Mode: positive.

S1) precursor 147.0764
68.9827 ... 10, 80.0677 ... 5, 84.0447 ... 100 C4H6NO+ (loss of CH5NO2), 84.0807 ... 14, 86.9932 ... 12, 91.0552 ... 9, 102.0553 ... 19 C4H8NO2+ (loss of CH3NO), 105.0034 ... 9, 130.0499 ... 32 C5H8NO3+ (loss of NH3), 147.0802 ... 18
Annotation?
[M+H]+ of C5H10N2O3; best candidate, uncertain: Glutamine, NC(=O)CCC(N)C(=O)O. The spectrum may be mixed. Eluted at 1.9 min. CE 40.
Structure candidates for C5H10N2O3 [M+H]+, most likely first: Glutamine, NC(=O)CCC(N)C(=O)O: 66%; not listed: 34%

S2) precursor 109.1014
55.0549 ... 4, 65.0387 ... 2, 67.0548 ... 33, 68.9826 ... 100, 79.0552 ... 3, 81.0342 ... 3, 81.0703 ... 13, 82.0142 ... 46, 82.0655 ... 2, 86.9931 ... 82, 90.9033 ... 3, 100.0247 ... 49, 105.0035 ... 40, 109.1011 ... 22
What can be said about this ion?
Best ion formula, uncertain: C8H13+. The call may need more than this one scan. Some main peaks are unassigned, so the spectrum may be mixed. Eluted at 1.9 min. CE 40.

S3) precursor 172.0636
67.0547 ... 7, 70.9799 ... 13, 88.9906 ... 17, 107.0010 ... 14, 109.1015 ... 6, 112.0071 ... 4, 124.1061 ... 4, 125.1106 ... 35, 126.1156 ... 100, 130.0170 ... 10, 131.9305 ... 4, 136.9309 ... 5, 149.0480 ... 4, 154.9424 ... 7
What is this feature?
Fragments with one fitting formula: 109.1015 C8H13+, 67.0547 C5H7+. Formula: undetermined. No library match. The spectrum may be mixed. Eluted at 1.9 min. CE 40.

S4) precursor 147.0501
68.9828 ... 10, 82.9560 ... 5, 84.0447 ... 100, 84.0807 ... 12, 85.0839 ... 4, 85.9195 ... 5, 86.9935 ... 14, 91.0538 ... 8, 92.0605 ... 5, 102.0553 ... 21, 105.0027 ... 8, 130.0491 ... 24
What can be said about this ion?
Formula: undetermined. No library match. Eluted at 1.9 min. CE 40.

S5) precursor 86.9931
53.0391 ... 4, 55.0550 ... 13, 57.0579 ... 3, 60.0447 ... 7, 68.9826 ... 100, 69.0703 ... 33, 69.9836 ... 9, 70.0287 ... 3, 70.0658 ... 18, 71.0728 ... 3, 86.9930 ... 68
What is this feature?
Mass differences fit H2O to 68.9826. Formula: undetermined. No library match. Eluted at 1.9 min. CE 40.

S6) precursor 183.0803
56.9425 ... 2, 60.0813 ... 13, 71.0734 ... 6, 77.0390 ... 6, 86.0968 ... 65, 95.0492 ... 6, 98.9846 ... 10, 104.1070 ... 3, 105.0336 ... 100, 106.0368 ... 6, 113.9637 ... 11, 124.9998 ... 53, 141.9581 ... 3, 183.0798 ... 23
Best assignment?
Mass differences fit C6H6 to 105.0336. Fragments with one fitting formula: 86.0968 C5H12N+, 77.0390 C6H5+, 60.0813 C3H10N+. Often a marker: 86.0968 (leucine or isoleucine immonium); isomers are possible. Formula: undetermined. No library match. Eluted at 1.9 min. CE 40.

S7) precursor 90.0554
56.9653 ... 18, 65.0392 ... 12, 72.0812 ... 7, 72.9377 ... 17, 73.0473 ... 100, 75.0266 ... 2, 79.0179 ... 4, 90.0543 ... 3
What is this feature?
Likely siloxane background ion. Eluted at 1.9 min. CE 40.

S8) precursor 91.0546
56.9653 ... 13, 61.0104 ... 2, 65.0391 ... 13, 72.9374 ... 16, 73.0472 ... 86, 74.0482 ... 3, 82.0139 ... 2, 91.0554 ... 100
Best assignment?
Likely siloxane background ion. The spectrum may be mixed. Eluted at 1.9 min. CE 40.

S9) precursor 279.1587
57.0707 ... 8 C4H9+, 121.0278 ... 3, 149.0232 ... 100 C8H5O3+, 150.0262 ... 5, 205.0845 ... 3
Which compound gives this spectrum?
[M+H]+ of C16H22O4; a weak lead is Dibutyl phthalate, CCCCOC(=O)c1ccccc1C(=O)OCCCC or something close to it. Eluted at 1.9 min. CE 40.
Structure candidates for C16H22O4 [M+H]+, most likely first: Dibutyl phthalate, CCCCOC(=O)c1ccccc1C(=O)OCCCC: 56%; Diisobutyl phthalate, CC(C)COC(=O)c1ccccc1C(=O)OCC(C)C: 8%; not listed: 36%

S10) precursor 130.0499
56.0502 ... 4, 69.9839 ... 4, 70.9803 ... 7, 72.9375 ... 3, 84.0448 ... 100 C4H6NO+ (loss of CH2O2), 84.0813 ... 24, 85.0297 ... 4, 85.0482 ... 4, 87.9936 ... 3, 88.9903 ... 6, 91.0548 ... 3, 97.0085 ... 3, 103.0544 ... 41, 130.0494 ... 9 precursor
Best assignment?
[M+H]+ of C5H7NO3; best candidate, uncertain: Pyroglutamic acid, O=C1CCC(C(=O)O)N1. Likely class: Carboxylic acids and derivatives. The spectrum may be mixed. Eluted at 1.9 min. CE 40.
Structure candidates, most likely first: Pyroglutamic acid, O=C1CCC(C(=O)O)N1 as [M+H]+: 68%; glutamic acid, NC(CCC(=O)O)C(=O)O as [M+H-H2O]+: 9%; not listed: 23%

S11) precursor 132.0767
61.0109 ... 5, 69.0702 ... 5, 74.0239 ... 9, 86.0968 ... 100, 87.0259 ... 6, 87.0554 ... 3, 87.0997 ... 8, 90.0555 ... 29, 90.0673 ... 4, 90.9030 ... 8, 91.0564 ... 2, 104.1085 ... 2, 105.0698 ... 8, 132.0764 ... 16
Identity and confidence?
The ion is C4H10N3O2+. Some main peaks are unassigned, so the spectrum may be mixed. The spectrum may be mixed. Eluted at 1.9 min. CE 40.

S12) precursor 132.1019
61.0108 ... 3, 69.0703 ... 7 C5H9+ (loss of CH5NO2), 74.0238 ... 6 C2H4NO2+ (loss of C4H10), 86.0967 ... 100 C5H12N+ (loss of CH2O2), 86.9929 ... 2, 87.0264 ... 7, 87.0552 ... 3, 87.1001 ... 5, 88.0396 ... 2, 90.0553 ... 26 C3H8NO2+ (loss of C3H6), 90.9037 ... 7, 91.0564 ... 3, 104.0575 ... 2, 105.0699 ... 7
Best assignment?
[M+H]+ of C6H13NO2; a weak lead is Leucine, CC(C)CC(N)C(=O)O or something close to it. Eluted at 1.9 min. CE 40.
Structure candidates for C6H13NO2 [M+H]+, most likely first: Leucine, CC(C)CC(N)C(=O)O: 63%; Isoleucine, CCC(C)C(N)C(=O)O: 5%; not listed: 32%

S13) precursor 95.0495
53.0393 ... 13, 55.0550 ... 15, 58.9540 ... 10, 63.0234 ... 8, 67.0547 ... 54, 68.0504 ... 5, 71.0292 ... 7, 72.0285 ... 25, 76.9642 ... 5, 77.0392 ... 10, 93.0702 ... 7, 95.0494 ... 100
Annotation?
Mass differences fit H2O to 77.0392, CO to 67.0547, CH4O to 63.0234, C2H2O to 53.0393. Fragments with one fitting formula: 77.0392 C6H5+, 67.0547 C5H7+, 63.0234 C5H3+. Formula: undetermined. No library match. Eluted at 1.9 min. CE 40.

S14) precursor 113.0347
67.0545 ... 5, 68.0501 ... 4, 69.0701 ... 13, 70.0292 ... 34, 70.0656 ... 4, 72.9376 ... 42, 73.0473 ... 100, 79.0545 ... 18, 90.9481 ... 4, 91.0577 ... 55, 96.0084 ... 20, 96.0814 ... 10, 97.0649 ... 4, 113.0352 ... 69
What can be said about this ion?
The ion is C4H5N2O2+. Some main peaks are unassigned, so the spectrum may be mixed. Eluted at 1.9 min. CE 40.

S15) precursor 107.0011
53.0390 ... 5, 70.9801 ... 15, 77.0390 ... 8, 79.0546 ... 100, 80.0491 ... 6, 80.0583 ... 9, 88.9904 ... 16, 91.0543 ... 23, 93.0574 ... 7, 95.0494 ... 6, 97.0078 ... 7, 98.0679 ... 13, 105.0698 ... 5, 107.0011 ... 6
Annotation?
Formula: undetermined. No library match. The spectrum may be mixed. Eluted at 1.9 min. CE 40.

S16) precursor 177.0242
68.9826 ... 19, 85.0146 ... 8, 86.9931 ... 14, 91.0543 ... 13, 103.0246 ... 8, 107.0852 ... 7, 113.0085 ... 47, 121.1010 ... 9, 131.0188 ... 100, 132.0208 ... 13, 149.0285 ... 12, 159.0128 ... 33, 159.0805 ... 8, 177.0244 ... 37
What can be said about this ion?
Probably not a sample metabolite as such: magnesium adduct ion, MgC4H9O6+. The spectrum may be mixed. Eluted at 1.9 min. CE 40.

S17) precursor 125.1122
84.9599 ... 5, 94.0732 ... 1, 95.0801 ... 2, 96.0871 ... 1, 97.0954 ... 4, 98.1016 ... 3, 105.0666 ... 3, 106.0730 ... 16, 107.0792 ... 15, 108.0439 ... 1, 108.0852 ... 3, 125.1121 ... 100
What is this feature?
Mass differences fit HCN to 98.1016. Formula: undetermined. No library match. Eluted at 1.9 min. CE 40.

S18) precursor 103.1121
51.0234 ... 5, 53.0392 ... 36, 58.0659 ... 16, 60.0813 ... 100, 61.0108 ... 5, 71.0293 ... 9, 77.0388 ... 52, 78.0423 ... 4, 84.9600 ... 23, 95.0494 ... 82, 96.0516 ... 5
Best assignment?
Fragments with one fitting formula: 60.0813 C3H10N+. Formula: undetermined. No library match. Eluted at 1.9 min. CE 40.

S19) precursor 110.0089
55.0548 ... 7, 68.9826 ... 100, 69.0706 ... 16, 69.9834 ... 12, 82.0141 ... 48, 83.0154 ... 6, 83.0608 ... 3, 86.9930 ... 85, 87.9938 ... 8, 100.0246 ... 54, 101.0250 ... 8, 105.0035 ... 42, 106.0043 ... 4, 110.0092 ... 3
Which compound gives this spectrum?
Probably not a sample metabolite as such: magnesium adduct ion, MgC3H4NO2+. Eluted at 1.9 min. CE 40.

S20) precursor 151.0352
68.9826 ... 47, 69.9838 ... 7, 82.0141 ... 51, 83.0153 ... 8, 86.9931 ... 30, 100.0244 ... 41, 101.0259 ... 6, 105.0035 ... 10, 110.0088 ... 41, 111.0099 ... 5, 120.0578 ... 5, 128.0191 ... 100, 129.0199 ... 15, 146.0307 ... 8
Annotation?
Probably not a sample metabolite as such: magnesium adduct ion, MgC5H7N2O2+. Eluted at 1.9 min. CE 40.

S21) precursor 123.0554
67.0546 ... 1 C5H7+ (loss of CN2O), 78.0342 ... 2 C5H4N+ (loss of CH3NO), 79.0547 ... 7, 80.0498 ... 24 C5H6N+ (loss of HNCO), 81.0701 ... 3, 95.0497 ... 5, 96.0444 ... 6 C5H6NO+ (loss of HCN), 100.0244 ... 2, 105.0338 ... 1, 105.0669 ... 3, 106.0292 ... 2 C6H4NO+ (loss of NH3), 106.0730 ... 3, 107.0795 ... 1, 123.0555 ... 100 precursor
Identity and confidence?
[M+H]+ of C6H6N2O, probably Nicotinamide, NC(=O)c1cccnc1. Likely class: Pyridines and derivatives. Eluted at 1.9 min. CE 40.
Structure candidates for C6H6N2O [M+H]+, most likely first: Nicotinamide, NC(=O)c1cccnc1: 71%; not listed: 29%

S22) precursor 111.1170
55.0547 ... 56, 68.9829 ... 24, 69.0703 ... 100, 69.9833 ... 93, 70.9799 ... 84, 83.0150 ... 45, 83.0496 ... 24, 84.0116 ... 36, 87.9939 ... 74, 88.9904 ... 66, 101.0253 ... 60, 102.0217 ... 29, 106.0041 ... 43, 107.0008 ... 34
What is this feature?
The ion is C8H15+. May be an in-source fragment. Some main peaks are unassigned, so the spectrum may be mixed. The spectrum may be mixed. Eluted at 1.9 min. CE 40.

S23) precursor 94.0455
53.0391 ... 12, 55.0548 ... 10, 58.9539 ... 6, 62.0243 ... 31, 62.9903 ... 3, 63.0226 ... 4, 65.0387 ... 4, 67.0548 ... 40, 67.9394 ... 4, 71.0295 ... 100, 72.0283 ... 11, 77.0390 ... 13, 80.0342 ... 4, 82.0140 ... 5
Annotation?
Formula: undetermined. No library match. Eluted at 1.9 min. CE 40.

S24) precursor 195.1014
75.0447 ... 14 C3H7O2+, 89.0602 ... 7, 120.0572 ... 7, 121.0645 ... 13 C8H9O+ (loss of C3H6O2), 135.0450 ... 8 C8H7O2+ (loss of C3H8O), 136.9327 ... 8, 138.0660 ... 13, 154.9422 ... 7, 163.0395 ... 100, 163.0757 ... 83 C10H11O2+ (loss of CH4O), 164.0425 ... 7, 164.0760 ... 5, 172.9519 ... 5, 177.0907 ... 23 C11H13O2+ (loss of H2O)
What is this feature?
Ion C11H15O3+, likely [M+H]+ of C11H14O3; structure open. Eluted at 1.9 min. CE 40.
Structure candidates for C11H14O3 [M+H]+, most likely first: 3,3-dimethoxy-1-phenylpropan-1-one, COC(CC(=O)c1ccccc1)OC: 11%; 1-[3-(dimethoxymethyl)phenyl]ethanone, COC(OC)c1cccc(C(C)=O)c1: 5%; 1-[4-(dimethoxymethyl)phenyl]ethanone, COC(OC)c1ccc(C(C)=O)cc1: 3%; not listed: 81%

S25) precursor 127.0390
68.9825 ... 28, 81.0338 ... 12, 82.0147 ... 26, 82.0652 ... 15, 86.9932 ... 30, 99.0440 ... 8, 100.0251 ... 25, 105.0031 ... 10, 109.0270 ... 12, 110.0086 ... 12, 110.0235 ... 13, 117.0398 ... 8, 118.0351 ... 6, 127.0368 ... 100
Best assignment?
Probably not a sample metabolite as such: magnesium adduct ion, MgC8H7+. The spectrum may be mixed. Eluted at 1.9 min. CE 40.

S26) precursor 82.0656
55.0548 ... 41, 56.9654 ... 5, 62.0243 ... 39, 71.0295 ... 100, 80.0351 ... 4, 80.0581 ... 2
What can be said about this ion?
Mass differences fit HCN to 55.0548. Fragments with one fitting formula: 55.0548 C4H7+. Formula: undetermined. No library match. Eluted at 1.9 min. CE 40.

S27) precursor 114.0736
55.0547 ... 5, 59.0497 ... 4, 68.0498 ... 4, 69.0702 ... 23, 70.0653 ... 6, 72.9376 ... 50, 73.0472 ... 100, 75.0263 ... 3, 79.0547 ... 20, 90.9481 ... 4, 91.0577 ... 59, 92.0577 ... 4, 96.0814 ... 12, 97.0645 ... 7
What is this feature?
Formula: undetermined. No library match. Eluted at 1.9 min. CE 40.

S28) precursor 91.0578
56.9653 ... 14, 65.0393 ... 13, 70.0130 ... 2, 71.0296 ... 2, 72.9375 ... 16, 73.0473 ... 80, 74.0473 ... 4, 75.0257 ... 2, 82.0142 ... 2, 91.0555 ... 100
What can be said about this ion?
Likely siloxane background ion. Eluted at 1.9 min. CE 40.

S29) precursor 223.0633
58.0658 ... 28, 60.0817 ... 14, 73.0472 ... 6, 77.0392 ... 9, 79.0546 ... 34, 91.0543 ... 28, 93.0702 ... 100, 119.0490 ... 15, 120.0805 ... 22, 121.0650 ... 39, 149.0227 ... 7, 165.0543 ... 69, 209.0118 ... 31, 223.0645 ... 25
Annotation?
Fragments with one fitting formula: 121.0650 C8H9O+, 120.0805 C8H10N+, 93.0702 C7H9+, 91.0543 C7H7+, 79.0546 C6H7+, 77.0392 C6H5+, 58.0658 C3H8N+. Often a marker: 120.0805 (phenylalanine immonium), 91.0543 (benzyl or tropylium); isomers are possible. Formula: undetermined. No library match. Eluted at 1.9 min. CE 40.

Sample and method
Species: Homo sapiens
Acquired on: Thermo Q Exactive HF-X Orbitrap
This injection: material: gastric cancer cells; method: positive ion mode; strain: SNU-668 Erastin-resistant; genotype: ESRP1 knockdown (shRNA); chromatography: Reversed phase; ACQUITY UPLC HSS T3 (100 x 2.1 mm, 1.8 µm); sample source: siESRP1_1
Project: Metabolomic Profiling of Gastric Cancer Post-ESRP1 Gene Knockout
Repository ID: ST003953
